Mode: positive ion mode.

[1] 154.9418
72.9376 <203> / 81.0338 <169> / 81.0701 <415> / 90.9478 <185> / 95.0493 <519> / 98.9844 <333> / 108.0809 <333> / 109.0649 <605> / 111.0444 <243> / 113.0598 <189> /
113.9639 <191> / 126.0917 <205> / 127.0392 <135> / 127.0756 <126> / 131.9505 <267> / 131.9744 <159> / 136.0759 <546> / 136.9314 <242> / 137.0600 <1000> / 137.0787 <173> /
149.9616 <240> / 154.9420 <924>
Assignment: Mass differences fit H2O to 136.9314. Retention 4.8 min.

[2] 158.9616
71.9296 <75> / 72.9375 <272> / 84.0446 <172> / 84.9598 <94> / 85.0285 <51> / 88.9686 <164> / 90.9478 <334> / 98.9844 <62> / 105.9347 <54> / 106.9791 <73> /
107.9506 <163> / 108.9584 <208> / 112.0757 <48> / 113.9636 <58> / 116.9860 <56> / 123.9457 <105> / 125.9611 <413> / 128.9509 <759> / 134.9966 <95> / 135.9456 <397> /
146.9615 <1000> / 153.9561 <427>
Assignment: Likely inorganic or metal-containing ion. Retention 5.1 min.

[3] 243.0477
72.9374 <22> / 81.0339 <23> / 85.0285 <48> C4H5O2+ / 90.9478 <59> / 97.0284 <47> C5H5O2+ / 98.9841 <57> / 107.9506 <22> / 125.9612 <53> / 127.0390 <46> C6H7O3+ / 127.0497 <40> /
145.9662 <43> / 149.9610 <67> / 155.0323 <44> C5H8NaO4+ (C3H4O3 lost) / 157.0474 <781> C5H10NaO4+ (C3H2O3 lost) / 161.9613 <25> / 163.9763 <47> / 167.9718 <22> / 179.0341 <210> / 191.9722 <24> / 205.9514 <27> /
219.9669 <44> / 243.0477 <1000> C8H12NaO7+ precursor
Assignment: C8H12NaO7+; most likely C8H12O7 as [M+Na]+. No structure assigned. Retention 5.3 min.

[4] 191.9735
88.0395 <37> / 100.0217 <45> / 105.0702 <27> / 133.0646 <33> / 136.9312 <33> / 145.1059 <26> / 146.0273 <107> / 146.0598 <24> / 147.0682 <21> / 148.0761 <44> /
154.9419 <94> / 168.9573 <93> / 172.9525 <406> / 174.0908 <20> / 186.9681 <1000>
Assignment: Likely inorganic or metal-containing ion. Retention 5.4 min.

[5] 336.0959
73.0288 <26> / 75.0444 <396> C3H7O2+ / 81.0337 <112> C5H5O+ / 85.0286 <107> C4H5O2+ / 93.0547 <1000> C3H9O3+ / 97.0286 <55> C5H5O2+ / 99.0443 <78> C5H7O2+ / 109.0285 <270> C6H5O2+ / 110.0364 <123> C6H6O2+• / 110.0812 <53> /
112.0506 <316> / 127.0391 <262> C6H7O3+ / 130.0657 <34> / 159.0916 <26> / 188.0710 <26> / 191.0011 <434> C6H7O5S+ / 209.0117 <188> C6H9O6S+ / 226.0387 <30> / 245.0917 <55> / 265.0370 <78> C9H13O7S+ (H9NO3 lost) /
319.0697 <40>
Assignment: [M+NH4]+ of C9H18O10S; a weak lead is O=S(=O)(O)CC1OC(OCC(O)CO)C(O)C(O)C1O or something close to it. Retention 5.1 min.
Chance of each structure for C9H18O10S [M+NH4]+: O=S(=O)(O)CC1OC(OCC(O)CO)C(O)C(O)C1O, p=0.67 | O=S(=O)(O)CC1OC(OC(CO)CO)C(O)C(O)C1O, p=0.09 | not listed, p=0.24

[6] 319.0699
73.0288 <21> / 75.0444 <492> C3H7O2+ / 81.0337 <207> C5H5O+ / 85.0287 <230> C4H5O2+ / 93.0548 <1000> C3H9O3+ / 97.0286 <118> C5H5O2+ / 99.0441 <126> C5H7O2+ / 109.0285 <435> C6H5O2+ / 110.0364 <246> C6H6O2+• / 123.0915 <22> /
127.0391 <386> C6H7O3+ / 157.0475 <814> / 185.0422 <199> / 191.0011 <386> C6H7O5S+ / 203.0526 <238> / 209.0119 <78> C6H9O6S+ / 230.1393 <47> / 257.0991 <25> / 265.0366 <45> / 273.0945 <572> /
273.1230 <24>
Assignment: [M+H]+ of C9H18O10S; a weak lead is O=S(=O)(O)CC1OC(OCC(O)CO)C(O)C(O)C1O or something close to it. Retention 5.0 min.
Chance of each structure for C9H18O10S [M+H]+: O=S(=O)(O)CC1OC(OCC(O)CO)C(O)C(O)C1O, p=0.52 | O=S(=O)(O)CC1OC(OC(CO)CO)C(O)C(O)C1O, p=0.14 | not listed, p=0.34

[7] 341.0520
115.0367 <1000> C3H8NaO3+ / 149.0212 <97> / 212.9831 <54> / 230.9939 <244> / 249.0044 <196> C6H10NaO7S+ (C3H8O3 lost) / 281.0167 <21> / 341.0518 <342> C9H18NaO10S+ precursor
Assignment: [M+Na]+ of C9H18O10S; probably O=S(=O)(O)CC1OC(OCC(O)CO)C(O)C(O)C1O or a near isomer. Retention 4.9 min.
Chance of each structure for C9H18O10S [M+Na]+: O=S(=O)(O)CC1OC(OCC(O)CO)C(O)C(O)C1O, p=0.71 | O=S(=O)(O)CC1OC(OC(CO)CO)C(O)C(O)C1O, p=0.13 | not listed, p=0.16

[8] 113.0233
71.9296 <70> / 71.9405 <42> / 72.9375 <28> / 90.9478 <27> / 95.0128 <1000> C5H3O2+ (H2O lost) / 98.9843 <24> / 113.0232 <302> C5H5O3+ precursor
Assignment: [M+H]+ of C5H4O3; a weak lead is 2-Furoic acid, O=C(O)c1ccco1 or something close to it. Retention 5.3 min.
Chance of each structure for C5H4O3 [M+H]+: 2-Furoic acid, O=C(O)c1ccco1, p=0.42 | 3-Furoic acid, O=C(O)c1ccoc1, p=0.03 | not listed, p=0.55

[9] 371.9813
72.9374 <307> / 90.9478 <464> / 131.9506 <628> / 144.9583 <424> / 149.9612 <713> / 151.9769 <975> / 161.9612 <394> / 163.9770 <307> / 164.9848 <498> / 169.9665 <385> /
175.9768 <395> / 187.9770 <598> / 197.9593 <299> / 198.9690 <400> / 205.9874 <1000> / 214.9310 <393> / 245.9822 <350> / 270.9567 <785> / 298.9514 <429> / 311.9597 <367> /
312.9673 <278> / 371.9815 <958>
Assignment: Likely inorganic or metal-containing ion. Retention 5.0 min.

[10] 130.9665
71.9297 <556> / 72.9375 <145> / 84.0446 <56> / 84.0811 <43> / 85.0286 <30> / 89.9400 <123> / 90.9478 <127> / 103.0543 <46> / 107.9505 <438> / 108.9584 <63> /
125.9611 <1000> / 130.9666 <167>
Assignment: Likely inorganic or metal-containing ion. Retention 5.1 min.

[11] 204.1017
81.0338 <42> C5H5O+ / 84.0446 <390> C4H6NO+ / 85.0286 <91> C4H5O2+ / 96.0446 <289> C5H6NO+ / 97.0286 <168> C5H5O2+ / 98.0602 <160> C5H8NO+ / 99.0442 <33> / 103.0387 <27> / 109.0287 <66> C6H5O2+ (C6H9N lost) / 110.0602 <56> C6H8NO+ (C6H6O lost) /
114.0552 <152> C5H8NO2+ (C7H6 lost) / 119.0494 <45> C8H7O+ (C4H7NO lost) / 126.0551 <518> C6H8NO2+ (C6H6 lost) / 127.0391 <57> / 138.0552 <1000> C7H8NO2+ (C5H6 lost) / 144.0658 <410> / 147.0443 <891> C9H7O2+ (C3H7N lost) / 168.0658 <155> / 181.0109 <40> / 186.0220 <29> /
186.0764 <94> / 204.1022 <563> C12H14NO2+ precursor
Assignment: [M+H]+ of C12H13NO2; best candidate, uncertain: N-cyclopropyl-3-(4-hydroxyphenyl)prop-2-enamide, O=C(C=Cc1ccc(O)cc1)NC1CC1. Retention 4.9 min.
Chance of each structure: N-cyclopropyl-3-(4-hydroxyphenyl)prop-2-enamide, O=C(C=Cc1ccc(O)cc1)NC1CC1 as [M+H]+, p=0.53 | 3-(4-hydroxyphenyl)-N-[(2R)-2-hydroxypropyl]prop-2-enamide, CC(O)CNC(=O)C=Cc1ccc(O)cc1 as [M+H-H2O]+, p=0.08 | not listed, p=0.39

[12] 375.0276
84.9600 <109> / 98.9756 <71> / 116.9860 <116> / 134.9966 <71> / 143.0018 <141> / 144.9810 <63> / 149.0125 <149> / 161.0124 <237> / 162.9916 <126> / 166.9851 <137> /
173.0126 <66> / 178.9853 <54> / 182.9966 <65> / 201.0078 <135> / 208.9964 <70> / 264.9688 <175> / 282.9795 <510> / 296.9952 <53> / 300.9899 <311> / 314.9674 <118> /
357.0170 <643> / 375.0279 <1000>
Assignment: Likely metal adduct ion. Retention 5.0 min.

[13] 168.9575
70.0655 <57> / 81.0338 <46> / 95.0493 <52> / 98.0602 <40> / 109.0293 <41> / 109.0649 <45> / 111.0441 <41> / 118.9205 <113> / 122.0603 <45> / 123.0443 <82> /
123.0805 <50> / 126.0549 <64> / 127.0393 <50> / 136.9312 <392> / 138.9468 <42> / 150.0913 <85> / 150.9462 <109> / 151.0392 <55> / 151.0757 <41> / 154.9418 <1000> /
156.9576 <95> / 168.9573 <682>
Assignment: Likely metal adduct ion. Retention 5.4 min.

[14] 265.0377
81.0338 <1000> C5H5O+ / 83.0494 <27> / 103.0391 <73> C4H7O3+ / 109.0285 <183> C6H5O2+ / 116.0166 <55> / 122.0716 <25> / 128.9860 <23> / 130.0501 <38> / 134.9971 <25> / 144.0116 <38> /
146.9969 <38> / 149.0324 <22> / 162.0221 <104> / 162.9917 <22> / 183.0654 <47> C9H11O4+ (H2O3S lost) / 189.0075 <21> / 191.0012 <56> C6H7O5S+ (C3H6O2 lost) / 209.0117 <41> C6H9O6S+ (C3H4O lost) / 230.0865 <30> / 248.0944 <47> /
265.0383 <151> C9H13O7S+ precursor
Assignment: Tentative composition C9H13O7S+. Retention 5.1 min.

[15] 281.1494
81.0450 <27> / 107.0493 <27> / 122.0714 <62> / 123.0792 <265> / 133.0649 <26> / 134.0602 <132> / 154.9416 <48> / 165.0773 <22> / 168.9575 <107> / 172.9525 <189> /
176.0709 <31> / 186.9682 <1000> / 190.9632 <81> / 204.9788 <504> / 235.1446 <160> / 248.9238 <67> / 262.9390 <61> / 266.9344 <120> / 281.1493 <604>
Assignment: Tentative composition C14H21N2O4+. This scan alone may not settle the call. Some main peaks are unassigned, so the spectrum may be mixed. Retention 5.4 min.

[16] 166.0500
80.0498 <18> C5H6N+ (C3H2O3 lost) / 82.0653 <7> / 93.0701 <12> / 94.0654 <17> C6H8N+ (C2O3 lost) / 95.0493 <81> C6H7O+ (C2HNO2 lost) / 103.0543 <14> / 107.0369 <13> / 107.0493 <12> C7H7O+ (CHNO2 lost) / 108.0443 <35> C6H6NO+ (C2H2O2 lost) / 110.0602 <117> C6H8NO+ (C2O2 lost) /
120.0809 <188> / 122.0603 <56> C7H8NO+ (CO2 lost) / 123.0440 <39> C7H7O2+ (HNCO lost) / 124.0758 <23> / 136.0757 <22> / 138.0548 <57> C7H8NO2+ (CO lost) / 138.0913 <33> / 142.9674 <24> / 148.0393 <12> C8H6NO2+ (H2O lost) / 148.0760 <46> /
151.0267 <65> C7H5NO3+• / 166.0501 <1000> C8H8NO3+ precursor
Assignment: C8H8NO3+; most likely C8H7NO3 as [M+H]+. No structure assigned. Retention 5.1 min.
Chance of each structure for C8H7NO3 [M+H]+: Coixol, COc1ccc2nc(O)oc2c1, p=0.45 | 5-methoxy-3H-1,3-benzoxazol-2-one, COc1ccc2oc(=O)[nH]c2c1, p=0.11 | not listed, p=0.44

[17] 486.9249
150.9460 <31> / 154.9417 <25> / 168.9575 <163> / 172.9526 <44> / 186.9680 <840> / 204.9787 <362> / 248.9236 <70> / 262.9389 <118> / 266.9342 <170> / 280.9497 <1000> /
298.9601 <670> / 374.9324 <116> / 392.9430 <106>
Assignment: Likely inorganic or metal-containing ion. Retention 5.4 min.

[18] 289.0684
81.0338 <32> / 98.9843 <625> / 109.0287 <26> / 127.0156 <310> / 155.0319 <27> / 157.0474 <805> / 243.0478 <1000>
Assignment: Ion formula C8H18O9P+; adduct and structure open. Some main peaks are unassigned, so the spectrum may be mixed. Retention 5.2 min.

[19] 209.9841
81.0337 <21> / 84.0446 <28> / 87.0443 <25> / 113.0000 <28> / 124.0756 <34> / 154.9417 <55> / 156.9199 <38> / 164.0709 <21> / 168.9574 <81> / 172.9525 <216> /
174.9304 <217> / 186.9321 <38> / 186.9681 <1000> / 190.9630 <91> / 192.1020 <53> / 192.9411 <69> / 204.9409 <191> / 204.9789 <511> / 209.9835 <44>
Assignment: Likely inorganic or metal-containing ion. Retention 5.4 min.

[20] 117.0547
71.0131 <72> C3H3O2+ (C2H6O lost) / 71.0495 <1000> C4H7O+ (CH2O2 lost) / 71.9297 <54> / 72.9375 <106> / 73.0287 <427> C3H5O2+ (C2H4O lost) / 74.9377 <27> / 75.0444 <26> / 75.9359 <50> / 76.9332 <81> / 81.0337 <187> C5H5O+ (2 H2O lost) /
87.0444 <27> / 90.9478 <115> / 91.0544 <29> / 93.9462 <45> / 94.0360 <50> / 94.9438 <76> / 98.9843 <447> / 99.0442 <775> C5H7O2+ (H2O lost) / 108.9584 <57> / 111.9567 <60> /
115.0546 <126> / 117.0548 <490> C5H9O3+ precursor
Assignment: C5H9O3+; most likely C5H8O3 as [M+H]+. No structure assigned. Retention 5.2 min.

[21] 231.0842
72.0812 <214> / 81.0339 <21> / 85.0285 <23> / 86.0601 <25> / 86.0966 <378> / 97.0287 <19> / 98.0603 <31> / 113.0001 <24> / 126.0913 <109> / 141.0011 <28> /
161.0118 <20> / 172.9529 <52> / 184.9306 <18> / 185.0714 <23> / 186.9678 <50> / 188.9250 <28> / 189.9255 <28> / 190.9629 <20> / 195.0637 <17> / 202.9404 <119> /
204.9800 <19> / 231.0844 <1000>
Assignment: Fragments with one fitting formula: 126.0913 C7H12NO+, 98.0603 C5H8NO+, 86.0601 C4H8NO+, 81.0339 C5H5O+, 72.0812 C4H10N+. Retention 5.4 min.

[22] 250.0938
112.0217 <38> / 136.0620 <1000> C5H6N5+ / 140.0166 <43> / 158.0271 <29> / 186.0222 <164> / 204.0329 <48> / 232.0814 <21> / 250.0923 <147> C10H12N5O3+ precursor
Assignment: Ion formula C10H12N5O3+; adduct and structure open. Retention 5.0 min.
Chance of each structure: Adenosine, Nc1ncnc2c1ncn2C1OC(CO)C(O)C1O as [M+H-H2O]+, p=0.30 | Nc1ncnc2c1ncn2C1OC(CO)=CC1O as [M+H]+, p=0.07 | 5-(6-aminopurin-9-yl)-3-hydroxyoxolane-2-carbaldehyde, Nc1ncnc2c1ncn2C1CC(O)C(C=O)O1 as [M+H]+, p=0.05 | not listed, p=0.58

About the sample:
Source given for the study: Solanum lycopersicum
Mass spectrometer: Q Exactive
Sample metadata: extract: methanol-water (1:1); method: Scherzo column, positive ESI, Q Exactive; material: soil
Data set: Tomato Endophyte Positive Mode
